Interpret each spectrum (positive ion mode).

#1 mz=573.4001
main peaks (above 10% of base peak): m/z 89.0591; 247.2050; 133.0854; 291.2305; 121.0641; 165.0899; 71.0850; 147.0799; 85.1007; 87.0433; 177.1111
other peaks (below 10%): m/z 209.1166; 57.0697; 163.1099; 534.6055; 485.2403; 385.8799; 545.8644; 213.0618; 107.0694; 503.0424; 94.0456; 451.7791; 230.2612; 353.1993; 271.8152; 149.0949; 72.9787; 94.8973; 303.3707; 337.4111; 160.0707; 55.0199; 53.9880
Tentatively CCCCCCCCCc1ccc(OCCOCCOCCOCCOCCOCCOCCOCCO)cc1 or a related isomer (C31H56O9, [M+H]+). Confidence 0.53. RT = 9.9 min.
Peaks: m/z 291.2305 C19H31O2+; m/z 247.2050 C17H27O+; m/z 209.1166 C12H17O3+; m/z 165.0899 C10H13O2+; m/z 149.0949 C10H13O+; m/z 147.0799 C10H11O+; m/z 121.0641 C8H9O+; m/z 107.0694 C4H11O3+; m/z 87.0433 C4H7O2+; m/z 85.1007 C6H13+; m/z 71.0850 C5H11+; m/z 57.0697 C4H9+
Chance of each structure for C31H56O9 [M+H]+: 36% CCCCCCCCCc1ccc(OCCOCCOCCOCCOCCOCCOCCOCCO)cc1; 4% CCCCCCC(C)(C)c1ccc(OCCOCCOCCOCCOCCOCCOCCOCCO)cc1; 3% CCCCC(CCCC)c1ccc(OCCOCCOCCOCCOCCOCCOCCOCCO)cc1; 57% none of these

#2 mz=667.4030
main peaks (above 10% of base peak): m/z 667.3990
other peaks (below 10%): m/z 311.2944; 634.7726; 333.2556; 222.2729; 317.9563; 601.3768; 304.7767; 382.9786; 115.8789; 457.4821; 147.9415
Ion formula probably C34H60NaO11+. A better scan would help confirm this. RT = 10.2 min

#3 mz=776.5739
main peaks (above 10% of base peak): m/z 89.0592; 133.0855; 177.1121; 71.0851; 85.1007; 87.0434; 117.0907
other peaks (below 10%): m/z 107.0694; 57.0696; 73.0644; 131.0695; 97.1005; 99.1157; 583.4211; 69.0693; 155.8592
Ion formula probably C38H82NO14+. Likely class: Organooxygen compounds. Confidence 0.50. RT = 10.0 min.
Peaks: m/z 177.1121 C8H17O4+; m/z 133.0855 C6H13O3+; m/z 131.0695 C6H11O3+; m/z 117.0907 C6H13O2+; m/z 107.0694 C4H11O3+; m/z 97.1005 C7H13+; m/z 89.0592 C4H9O2+; m/z 87.0434 C4H7O2+; m/z 85.1007 C6H13+; m/z 73.0644 C4H9O+; m/z 71.0851 C5H11+; m/z 57.0696 C4H9+
Chance of each structure for C38H78O14 [M+NH4]+: 42% CCCCCCCCCCCCOCCOCCOCCOCCOCCOCCOCCOCCOCCOCCOCCOCCOCCO; 58% none of these

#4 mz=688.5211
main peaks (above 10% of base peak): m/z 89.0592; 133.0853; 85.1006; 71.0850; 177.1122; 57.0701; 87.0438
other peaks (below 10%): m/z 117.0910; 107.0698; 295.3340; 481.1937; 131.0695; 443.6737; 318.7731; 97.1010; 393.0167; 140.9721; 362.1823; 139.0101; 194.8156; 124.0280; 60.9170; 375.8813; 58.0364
Tentatively CCCCCCCCCCCCOCCOCCOCCOCCOCCOCCOCCOCCOCCOCCOCCO or a related isomer (C34H70O12, [M+NH4]+). Likely class: Organooxygen compounds. Confidence 0.55. RT = 10.0 min.
Peaks: m/z 295.3340 C21H43+; m/z 177.1122 C8H17O4+; m/z 133.0853 C6H13O3+; m/z 131.0695 C6H11O3+; m/z 117.0910 C6H13O2+; m/z 107.0698 C4H11O3+; m/z 97.1010 C7H13+; m/z 89.0592 C4H9O2+; m/z 87.0438 C4H7O2+; m/z 85.1006 C6H13+; m/z 71.0850 C5H11+; m/z 57.0701 C4H9+
Chance of each structure for C34H70O12 [M+NH4]+: 55% CCCCCCCCCCCCOCCOCCOCCOCCOCCOCCOCCOCCOCCOCCOCCO; 45% none of these

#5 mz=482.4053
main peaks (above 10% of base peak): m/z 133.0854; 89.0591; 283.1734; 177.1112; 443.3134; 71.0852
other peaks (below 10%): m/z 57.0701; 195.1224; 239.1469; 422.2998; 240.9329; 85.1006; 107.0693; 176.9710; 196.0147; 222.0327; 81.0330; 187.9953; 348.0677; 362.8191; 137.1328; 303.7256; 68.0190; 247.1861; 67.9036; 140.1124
Tentatively CCCCCCCCCCCCCOCCOCCOCCOCCOCCOCCO or a related isomer (C25H52O7, [M+NH4]+). Likely class: Organooxygen compounds. Confidence 0.51. RT = 10.3 min.
Peaks: m/z 283.1734 C12H27O7+; m/z 239.1469 C10H23O6+; m/z 195.1224 C8H19O5+; m/z 137.1328 C10H17+; m/z 107.0693 C4H11O3+; m/z 85.1006 C6H13+; m/z 81.0330 C5H5O+; m/z 71.0852 C5H11+; m/z 57.0701 C4H9+
Chance of each structure for C25H52O7 [M+NH4]+: 30% CCCCCCCCCCCCCOCCOCCOCCOCCOCCOCCO; 70% none of these

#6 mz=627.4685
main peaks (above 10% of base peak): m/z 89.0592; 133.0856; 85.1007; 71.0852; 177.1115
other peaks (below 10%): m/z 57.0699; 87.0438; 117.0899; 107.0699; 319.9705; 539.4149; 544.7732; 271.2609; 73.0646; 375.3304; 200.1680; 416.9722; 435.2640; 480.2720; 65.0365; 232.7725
Tentatively CCCCCCCCCCCCOCCOCCOCCOCCOCCOCCOCCOCCOCCOCCO or a related isomer (C32H66O11, [M+H]+). Confidence 0.52. RT = 10.1 min.
Peaks: m/z 177.1115 C8H17O4+; m/z 133.0856 C6H13O3+; m/z 117.0899 C6H13O2+; m/z 107.0699 C4H11O3+; m/z 89.0592 C4H9O2+; m/z 87.0438 C4H7O2+; m/z 85.1007 C6H13+; m/z 73.0646 C4H9O+; m/z 71.0852 C5H11+; m/z 57.0699 C4H9+
Chance of each structure for C32H66O11 [M+H]+: 52% CCCCCCCCCCCCOCCOCCOCCOCCOCCOCCOCCOCCOCCOCCO; 48% none of these

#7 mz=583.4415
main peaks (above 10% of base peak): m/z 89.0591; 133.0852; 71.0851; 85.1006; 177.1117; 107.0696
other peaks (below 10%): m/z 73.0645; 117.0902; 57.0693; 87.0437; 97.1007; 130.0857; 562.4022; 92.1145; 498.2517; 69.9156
Likely Polidocanol, CCCCCCCCCCCCOCCOCCOCCOCCOCCOCCOCCOCCOCCO or a close isomer (C30H62O10, [M+H]+). Confidence 0.85. RT = 10.0 min.
Peaks: m/z 177.1117 C8H17O4+; m/z 133.0852 C6H13O3+; m/z 117.0902 C6H13O2+; m/z 107.0696 C4H11O3+; m/z 89.0591 C4H9O2+; m/z 87.0437 C4H7O2+; m/z 85.1006 C6H13+; m/z 73.0645 C4H9O+; m/z 71.0851 C5H11+; m/z 57.0693 C4H9+
Chance of each structure for C30H62O10 [M+H]+: 85% Polidocanol, CCCCCCCCCCCCOCCOCCOCCOCCOCCOCCOCCOCCOCCO; 15% none of these

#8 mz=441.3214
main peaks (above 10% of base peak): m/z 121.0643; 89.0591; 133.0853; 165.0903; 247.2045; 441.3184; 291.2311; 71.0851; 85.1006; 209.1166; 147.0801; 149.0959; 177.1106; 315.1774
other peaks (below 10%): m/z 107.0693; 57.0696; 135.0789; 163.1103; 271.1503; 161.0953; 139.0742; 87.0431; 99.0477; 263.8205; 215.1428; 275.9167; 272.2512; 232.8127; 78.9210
Tentatively CCCCCCCCCc1ccc(OCCOCCOCCOCCOCCO)cc1 or a related isomer (C25H44O6, [M+H]+). Confidence 0.52. RT = 9.9 min.
Peaks: m/z 441.3184 C25H45O6+ (precursor); m/z 291.2311 C19H31O2+; m/z 247.2045 C17H27O+; m/z 209.1166 C12H17O3+; m/z 165.0903 C10H13O2+; m/z 163.1103 C11H15O+; m/z 161.0953 C11H13O+; m/z 149.0959 C10H13O+; m/z 147.0801 C10H11O+; m/z 135.0789 C9H11O+; m/z 121.0643 C8H9O+; m/z 107.0693 C4H11O3+; m/z 85.1006 C6H13+; m/z 71.0851 C5H11+; m/z 57.0696 C4H9+
Chance of each structure for C25H44O6 [M+H]+: 28% CCCCCCCCCc1ccc(OCCOCCOCCOCCOCCO)cc1; 14% CCCCCCC(C)(C)c1ccc(OCCOCCOCCOCCOCCO)cc1; 58% none of these

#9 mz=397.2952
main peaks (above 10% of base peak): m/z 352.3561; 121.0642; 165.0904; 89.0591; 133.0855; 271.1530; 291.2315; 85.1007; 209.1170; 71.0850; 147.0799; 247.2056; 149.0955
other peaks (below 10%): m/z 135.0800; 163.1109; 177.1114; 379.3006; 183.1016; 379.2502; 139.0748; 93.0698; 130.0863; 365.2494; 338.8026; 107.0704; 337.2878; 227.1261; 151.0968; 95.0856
The ion is C23H41O5+. Confidence 1.00. RT = 10.0 min.
Peaks: m/z 291.2315 C19H31O2+; m/z 271.1530 C14H23O5+; m/z 209.1170 C12H17O3+; m/z 183.1016 C10H15O3+; m/z 165.0904 C10H13O2+; m/z 163.1109 C11H15O+; m/z 149.0955 C10H13O+; m/z 147.0799 C10H11O+; m/z 139.0748 C8H11O2+; m/z 135.0800 C9H11O+; m/z 121.0642 C8H9O+; m/z 93.0698 C7H9+; m/z 85.1007 C6H13+; m/z 71.0850 C5H11+

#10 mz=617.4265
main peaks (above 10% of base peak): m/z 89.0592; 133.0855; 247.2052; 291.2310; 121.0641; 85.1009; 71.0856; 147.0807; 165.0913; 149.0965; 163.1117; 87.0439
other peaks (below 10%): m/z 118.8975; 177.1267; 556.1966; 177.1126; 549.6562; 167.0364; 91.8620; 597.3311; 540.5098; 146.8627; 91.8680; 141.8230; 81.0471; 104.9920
[M+H]+ of C33H60O10, probably Nonoxynol-9, CCCCCCCCCc1ccc(OCCOCCOCCOCCOCCOCCOCCOCCOCCO)cc1. Confidence 0.73. RT = 9.9 min.
Peaks: m/z 291.2310 C19H31O2+; m/z 247.2052 C17H27O+; m/z 177.1267 C12H17O+; m/z 163.1117 C11H15O+; m/z 147.0807 C10H11O+; m/z 133.0855 C6H13O3+; m/z 121.0641 C8H9O+; m/z 89.0592 C4H9O2+; m/z 87.0439 C4H7O2+; m/z 85.1009 C6H13+; m/z 71.0856 C5H11+
Chance of each structure for C33H60O10 [M+H]+: 73% Nonoxynol-9, CCCCCCCCCc1ccc(OCCOCCOCCOCCOCCOCCOCCOCCOCCO)cc1; 4% CCC(C)CC(C)(CC)c1ccc(OCCOCCOCCOCCOCCOCCOCCOCCOCCO)cc1; 23% none of these

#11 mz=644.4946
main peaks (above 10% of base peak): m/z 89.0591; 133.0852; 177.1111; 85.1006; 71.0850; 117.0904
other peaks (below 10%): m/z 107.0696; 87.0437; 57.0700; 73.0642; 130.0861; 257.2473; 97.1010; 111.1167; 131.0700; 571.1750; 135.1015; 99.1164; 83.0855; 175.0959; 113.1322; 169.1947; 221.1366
Tentatively CCCCCCCCCCCCOCCOCCOCCOCCOCCOCCOCCOCCOCCOCCO or a related isomer (C32H66O11, [M+NH4]+). Confidence 0.52. RT = 10.1 min.
Peaks: m/z 177.1111 C8H17O4+; m/z 133.0852 C6H13O3+; m/z 117.0904 C6H13O2+; m/z 107.0696 C4H11O3+; m/z 89.0591 C4H9O2+; m/z 87.0437 C4H7O2+; m/z 85.1006 C6H13+; m/z 73.0642 C4H9O+; m/z 71.0850 C5H11+; m/z 57.0700 C4H9+
Chance of each structure for C32H66O11 [M+NH4]+: 52% CCCCCCCCCCCCOCCOCCOCCOCCOCCOCCOCCOCCOCCOCCO; 48% none of these

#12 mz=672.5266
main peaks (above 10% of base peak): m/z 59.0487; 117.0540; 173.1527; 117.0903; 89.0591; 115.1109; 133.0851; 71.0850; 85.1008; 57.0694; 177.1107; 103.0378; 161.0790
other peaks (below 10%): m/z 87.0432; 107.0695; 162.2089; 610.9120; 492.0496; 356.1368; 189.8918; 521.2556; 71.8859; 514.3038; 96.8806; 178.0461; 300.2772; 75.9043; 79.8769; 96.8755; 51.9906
Likely formula C34H70O11 ([M+NH4]+, ion C34H74NO11+). Likely class: Organooxygen compounds. A better scan would help confirm this. Confidence 0.78. RT = 10.3 min.
Peaks: m/z 177.1107 C8H17O4+; m/z 173.1527 C10H21O2+; m/z 133.0851 C6H13O3+; m/z 117.0903 C6H13O2+; m/z 117.0540 C5H9O3+; m/z 115.1109 C7H15O+; m/z 107.0695 C4H11O3+; m/z 103.0378 C4H7O3+; m/z 89.0591 C4H9O2+; m/z 87.0432 C4H7O2+; m/z 85.1008 C6H13+; m/z 71.0850 C5H11+; m/z 59.0487 C3H7O+; m/z 57.0694 C4H9+
Chance of each structure for C34H70O11 [M+NH4]+: 17% CCCCOC(C)COC(C)COC(C)COC(C)COC(C)COC(C)COC(C)COC(C)COC(C)COC(C)CO; 11% CCCCOCC(C)OCC(C)OCC(C)OCC(C)OCC(C)OCC(C)OCC(C)OCC(C)OCC(C)OCC(C)O (in silico); 72% none of these

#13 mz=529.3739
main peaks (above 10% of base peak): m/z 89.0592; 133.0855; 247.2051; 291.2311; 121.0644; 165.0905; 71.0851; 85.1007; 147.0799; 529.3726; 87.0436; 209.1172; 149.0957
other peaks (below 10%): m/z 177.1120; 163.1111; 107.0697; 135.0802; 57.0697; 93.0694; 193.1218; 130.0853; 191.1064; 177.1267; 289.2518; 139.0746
Likely formula C29H52O8 ([M+H]+, ion C29H53O8+). Confidence 0.96. RT = 9.9 min.
Peaks: m/z 529.3726 C29H53O8+ (precursor); m/z 291.2311 C19H31O2+; m/z 247.2051 C17H27O+; m/z 209.1172 C12H17O3+; m/z 165.0905 C10H13O2+; m/z 163.1111 C11H15O+; m/z 149.0957 C10H13O+; m/z 147.0799 C10H11O+; m/z 135.0802 C9H11O+; m/z 121.0644 C8H9O+; m/z 107.0697 C4H11O3+; m/z 87.0436 C4H7O2+; m/z 85.1007 C6H13+; m/z 71.0851 C5H11+; m/z 57.0697 C4H9+
Chance of each structure for C29H52O8 [M+H]+: 22% CCCCCCCCCc1ccc(OCCOCCOCCOCCOCCOCCOCCO)cc1; 15% CCCCCCC(C)(C)c1ccc(OCCOCCOCCOCCOCCOCCOCCO)cc1; 63% none of these

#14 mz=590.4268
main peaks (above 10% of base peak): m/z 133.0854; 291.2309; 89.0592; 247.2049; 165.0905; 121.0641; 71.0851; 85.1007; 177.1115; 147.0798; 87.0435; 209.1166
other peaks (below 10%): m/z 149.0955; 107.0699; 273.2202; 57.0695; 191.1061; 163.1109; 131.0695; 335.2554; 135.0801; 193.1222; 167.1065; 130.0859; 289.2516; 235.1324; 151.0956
Tentatively CCCCCCCCCc1ccc(OCCOCCOCCOCCOCCOCCOCCOCCO)cc1 or a related isomer (C31H56O9, [M+NH4]+). Likely class: Phenol ethers. Confidence 0.52. RT = 9.9 min.
Peaks: m/z 291.2309 C19H31O2+; m/z 273.2202 C19H29O+; m/z 247.2049 C17H27O+; m/z 209.1166 C12H17O3+; m/z 191.1061 C12H15O2+; m/z 165.0905 C10H13O2+; m/z 163.1109 C11H15O+; m/z 149.0955 C10H13O+; m/z 147.0798 C10H11O+; m/z 131.0695 C6H11O3+; m/z 121.0641 C8H9O+; m/z 107.0699 C4H11O3+; m/z 87.0435 C4H7O2+; m/z 85.1007 C6H13+; m/z 71.0851 C5H11+; m/z 57.0695 C4H9+
Chance of each structure for C31H56O9 [M+NH4]+: 30% CCCCCCCCCc1ccc(OCCOCCOCCOCCOCCOCCOCCOCCO)cc1; 20% CCCCCCC(C)(C)c1ccc(OCCOCCOCCOCCOCCOCCOCCOCCO)cc1; 50% none of these

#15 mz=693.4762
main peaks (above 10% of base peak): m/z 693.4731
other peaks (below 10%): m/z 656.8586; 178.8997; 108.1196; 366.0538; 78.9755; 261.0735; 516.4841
The ion is C34H70NaO12+. This ion alone may not settle the call. RT = 10.2 min

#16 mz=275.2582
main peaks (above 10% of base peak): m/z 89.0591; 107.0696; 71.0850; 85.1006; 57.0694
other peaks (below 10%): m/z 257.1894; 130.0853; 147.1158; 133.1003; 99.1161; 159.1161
Tentatively 2-(2-dodecoxyethoxy)ethanol, CCCCCCCCCCCCOCCOCCO or a related isomer (C16H34O3, [M+H]+). Confidence 0.70. RT = 10.2 min.
Peaks: m/z 107.0696 C4H11O3+; m/z 85.1006 C6H13+; m/z 71.0850 C5H11+; m/z 57.0694 C4H9+
Chance of each structure for C16H34O3 [M+H]+: 70% 2-(2-dodecoxyethoxy)ethanol, CCCCCCCCCCCCOCCOCCO; 30% none of these

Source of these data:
Source given for the study: environmental samples
Instrument: LTQ Orbitrap Elite
Preparation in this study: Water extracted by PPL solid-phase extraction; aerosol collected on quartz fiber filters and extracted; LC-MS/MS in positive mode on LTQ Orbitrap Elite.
Site: Tijuana River
Extract: PPL solid-phase extraction
Setting: river water (Tijuana River)
Material: seawater or river water
Method: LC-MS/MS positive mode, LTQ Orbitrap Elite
Latitude and longitude as deposited: 32.55 N, 117.08 W
Title: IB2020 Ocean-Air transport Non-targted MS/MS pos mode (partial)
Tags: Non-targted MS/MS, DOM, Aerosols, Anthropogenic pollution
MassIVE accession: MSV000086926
